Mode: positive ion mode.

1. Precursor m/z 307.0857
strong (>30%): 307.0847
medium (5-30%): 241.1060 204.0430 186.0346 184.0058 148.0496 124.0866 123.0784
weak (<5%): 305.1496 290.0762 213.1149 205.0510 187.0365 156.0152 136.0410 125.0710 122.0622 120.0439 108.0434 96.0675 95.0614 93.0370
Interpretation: [M+H]+ of C13H14N4O3S, probably Cc1cc(C)nc(NS(=O)(=O)c2ccc(NC=O)cc2)n1. Eluted at 149 s.
Annotated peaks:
  m/z 93.0370 C3H9OS+
  m/z 108.0434 C6H6NO+
  m/z 120.0439 C7H6NO+ (piece *c1ccc(NC=O)cc1)
  m/z 123.0784 C6H9N3+•
  m/z 124.0866 C6H10N3+ (piece *Nc1nc(C)cc(C)n1)
  m/z 125.0710 C6H9N2O+
  m/z 148.0496 C7H6N3O+
  m/z 184.0058 C7H6NO3S+ (piece *S(=O)(=O)c1ccc(NC=O)cc1)
  m/z 186.0346 C8H10O3S+•
  m/z 204.0430 C6H10N3O3S+
  m/z 307.0847 C13H15N4O3S+ precursor
Chance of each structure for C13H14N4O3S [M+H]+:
  Cc1cc(C)nc(NS(=O)(=O)c2ccc(NC=O)cc2)n1 (71%)
  not listed (29%)

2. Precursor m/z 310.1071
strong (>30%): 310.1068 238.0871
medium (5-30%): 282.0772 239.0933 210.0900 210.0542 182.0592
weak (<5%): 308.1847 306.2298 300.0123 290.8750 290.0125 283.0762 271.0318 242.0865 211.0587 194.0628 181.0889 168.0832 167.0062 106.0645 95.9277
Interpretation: Best ion formula, uncertain: C18H16NO4+. Eluted at 154 s.
Annotated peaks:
  m/z 182.0592 C12H8NO+
  m/z 210.0542 C13H8NO2+
  m/z 210.0900 C14H12NO+
  m/z 238.0871 C15H12NO2+ (loss of C3H4O2)
  m/z 282.0772 C16H12NO4+ (loss of C2H4)
  m/z 310.1068 C18H16NO4+ precursor

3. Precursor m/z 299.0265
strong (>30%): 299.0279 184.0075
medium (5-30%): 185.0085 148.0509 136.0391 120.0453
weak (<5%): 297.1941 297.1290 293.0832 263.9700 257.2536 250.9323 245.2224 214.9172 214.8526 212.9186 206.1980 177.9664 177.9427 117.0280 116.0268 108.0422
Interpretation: Likely formula C10H10N4O3S2 ([M+H]+, ion C10H11N4O3S2+). Eluted at 163 s.

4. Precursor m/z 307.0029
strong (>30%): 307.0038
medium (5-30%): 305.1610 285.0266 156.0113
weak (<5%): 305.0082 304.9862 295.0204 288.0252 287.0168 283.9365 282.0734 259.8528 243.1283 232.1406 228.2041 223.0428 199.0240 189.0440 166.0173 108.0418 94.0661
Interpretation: The ion is C10H9ClN4NaO2S+. Another ion of the same compound would help confirm this. Eluted at 167 s.

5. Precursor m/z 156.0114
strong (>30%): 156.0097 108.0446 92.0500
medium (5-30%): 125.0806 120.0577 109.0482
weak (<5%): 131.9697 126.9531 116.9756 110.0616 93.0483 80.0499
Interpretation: [M+H-H2O]+ of C6H7NO3S, probably Sulfanilic acid, Nc1ccc(S(=O)(=O)O)cc1. Eluted at 167 s.
Annotated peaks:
  m/z 92.0500 C6H6N+ (piece *c1ccc(N)cc1)
  m/z 108.0446 C6H6NO+ (loss of OS)
  m/z 156.0097 C6H6NO2S+ precursor
Chance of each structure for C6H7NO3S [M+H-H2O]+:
  Sulfanilic acid, Nc1ccc(S(=O)(=O)O)cc1 (86%)
  not listed (14%)

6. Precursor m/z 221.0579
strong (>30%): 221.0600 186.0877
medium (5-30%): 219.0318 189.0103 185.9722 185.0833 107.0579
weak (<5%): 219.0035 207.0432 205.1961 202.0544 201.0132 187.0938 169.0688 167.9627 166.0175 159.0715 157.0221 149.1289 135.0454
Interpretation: The ion is C10H10ClN4+. This scan alone may not settle the call. Eluted at 169 s.

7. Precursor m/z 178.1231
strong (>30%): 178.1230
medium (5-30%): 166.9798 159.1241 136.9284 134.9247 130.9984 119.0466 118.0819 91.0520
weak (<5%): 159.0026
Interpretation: Best ion formula, uncertain: C11H16NO+. Eluted at 204 s.

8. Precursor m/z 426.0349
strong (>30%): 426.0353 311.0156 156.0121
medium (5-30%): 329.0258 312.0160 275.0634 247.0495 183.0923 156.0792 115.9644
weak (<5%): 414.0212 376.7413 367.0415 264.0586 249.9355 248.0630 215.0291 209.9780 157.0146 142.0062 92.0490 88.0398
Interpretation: Likely formula C15H15N5O4S3 ([M+H]+, ion C15H16N5O4S3+). This scan alone may not settle the call. Eluted at 210 s.
Annotated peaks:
  m/z 88.0398 C3H6NO2+
  m/z 183.0923 C12H11N2+
  m/z 209.9780 C7H4N3OS2+
  m/z 247.0495 C7H11N4O4S+
  m/z 311.0156 C12H11N2O4S2+
  m/z 329.0258 C10H11N5O4S2+•
  m/z 426.0353 C15H16N5O4S3+ precursor
Chance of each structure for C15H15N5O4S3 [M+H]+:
  Cc1nnc(NS(=O)(=O)c2ccc(NS(=O)(=O)c3ccc(N)cc3)cc2)s1 (in silico) (16%)
  not listed (84%)

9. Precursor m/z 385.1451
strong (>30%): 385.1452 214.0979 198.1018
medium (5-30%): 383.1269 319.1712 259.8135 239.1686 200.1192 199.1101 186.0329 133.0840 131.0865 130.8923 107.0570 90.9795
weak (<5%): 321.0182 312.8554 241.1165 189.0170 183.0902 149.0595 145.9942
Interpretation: Best ion formula, uncertain: C18H21N6O2S+. This scan alone may not settle the call. Eluted at 239 s.

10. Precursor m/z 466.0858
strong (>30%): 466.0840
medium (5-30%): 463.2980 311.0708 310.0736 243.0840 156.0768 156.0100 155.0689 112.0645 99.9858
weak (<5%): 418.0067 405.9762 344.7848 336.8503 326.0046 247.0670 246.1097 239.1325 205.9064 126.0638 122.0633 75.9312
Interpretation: Likely formula C18H19N5O6S2 ([M+H]+, ion C18H20N5O6S2+). This scan alone may not settle the call. Eluted at 241 s.
Annotated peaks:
  m/z 99.9858 C3H2NOS+
  m/z 122.0633 C4H12NOS+
  m/z 156.0768 C6H10N3O2+
  m/z 326.0046 C15H8N3O2S2+
  m/z 466.0840 C18H20N5O6S2+ precursor
Chance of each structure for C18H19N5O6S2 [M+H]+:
  COc1cc(NS(=O)(=O)c2ccc(NS(=O)(=O)c3ccc(N)cc3)cc2)nc(OC)n1 (14%)
  COc1ncnc(NS(=O)(=O)c2ccc(NS(=O)(=O)c3ccc(N)cc3)cc2)c1OC (13%)
  not listed (73%)

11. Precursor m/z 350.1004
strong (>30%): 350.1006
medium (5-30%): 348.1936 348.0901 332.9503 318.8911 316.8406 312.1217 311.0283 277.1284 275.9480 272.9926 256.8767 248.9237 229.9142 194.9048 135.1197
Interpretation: Best ion formula, uncertain: C18H17NNaO5+. This scan alone may not settle the call. Eluted at 245 s.

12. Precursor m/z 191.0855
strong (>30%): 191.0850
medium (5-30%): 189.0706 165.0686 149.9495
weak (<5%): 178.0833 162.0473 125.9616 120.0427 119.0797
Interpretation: Best ion formula, uncertain: C15H11+. Eluted at 251 s.

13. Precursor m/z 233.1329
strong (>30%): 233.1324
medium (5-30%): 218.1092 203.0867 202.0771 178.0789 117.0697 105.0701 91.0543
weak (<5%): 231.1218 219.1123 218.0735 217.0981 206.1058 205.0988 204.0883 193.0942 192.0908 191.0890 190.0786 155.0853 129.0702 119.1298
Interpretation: The ion is C18H17+. This scan alone may not settle the call. Eluted at 253 s.

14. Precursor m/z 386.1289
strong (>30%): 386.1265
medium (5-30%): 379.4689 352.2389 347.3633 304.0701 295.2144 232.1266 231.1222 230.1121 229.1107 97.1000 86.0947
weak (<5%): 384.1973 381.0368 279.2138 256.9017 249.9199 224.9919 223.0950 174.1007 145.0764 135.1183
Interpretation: Best ion formula, uncertain: C18H20N5O3S+. This scan alone may not settle the call. Eluted at 256 s.

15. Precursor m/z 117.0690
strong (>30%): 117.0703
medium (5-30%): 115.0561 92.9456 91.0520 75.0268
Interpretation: The ion is C9H9+. This scan alone may not settle the call. Eluted at 263 s.

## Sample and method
Source given for the study: Homo sapiens
Mass spectrometer: maXis
Preparation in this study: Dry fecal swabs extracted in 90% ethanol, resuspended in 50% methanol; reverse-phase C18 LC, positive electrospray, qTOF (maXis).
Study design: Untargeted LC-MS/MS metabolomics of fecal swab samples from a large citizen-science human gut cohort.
Dataset: AmericanGut3K dataset
Repository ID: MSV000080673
